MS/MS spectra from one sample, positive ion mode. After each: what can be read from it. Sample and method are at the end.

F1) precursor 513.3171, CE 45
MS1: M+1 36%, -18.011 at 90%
57.0708 100
71.0864 75 C5H11+
98.9847 66 H4O4P+
85.1019 44 C6H13+
95.0861 37 C7H11+
155.0103 34 C3H8O5P+
81.0707 27 C6H9+
57.0344 22
69.0707 19 C5H9+
109.1016 19 C8H13+
Assignment: Best ion formula, uncertain: C24H50O9P+. Confidence 0.58. Retention time: 1.5 min.

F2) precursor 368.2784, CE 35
256.2997 100
69.0708 40 C5H9+
57.0708 39
81.0707 37 C6H9+
83.0863 36 C6H11+
95.0862 34 C7H11+
71.0865 29
156.1749 26 C10H22N+
97.1015 26 C7H13+
109.1017 24 C8H13+
Assignment: Ion formula C21H38NO4+; adduct and structure open. Confidence 0.97. Retention time: 1.7 min.

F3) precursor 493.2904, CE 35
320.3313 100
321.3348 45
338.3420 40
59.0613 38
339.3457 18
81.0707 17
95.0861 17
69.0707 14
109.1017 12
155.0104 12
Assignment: Low-mass fragments fit 109.1017 C8H13+, 95.0861 C7H11+. Retention time: 2.0 min.

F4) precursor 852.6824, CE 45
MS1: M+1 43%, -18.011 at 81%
184.0734 100 C5H15NO4P+
86.0971 63 C5H12N+
125.0000 29 C2H6O4P+
81.0706 10 C6H9+
95.0862 9 C7H11+
60.0817 9
67.0551 8 C5H7+
91.0549 7 C7H7+
146.9816 7
69.0707 6 C5H9+
Assignment: Tentatively the lipid PC O-42:4 (C50H94NO7P, [M+H]+). Confidence 0.66. Retention time: 14.1 min.

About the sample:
Organism or sample type: Homo sapiens
Instrument: Thermo LTQ XL
Material: lung tissue
Sample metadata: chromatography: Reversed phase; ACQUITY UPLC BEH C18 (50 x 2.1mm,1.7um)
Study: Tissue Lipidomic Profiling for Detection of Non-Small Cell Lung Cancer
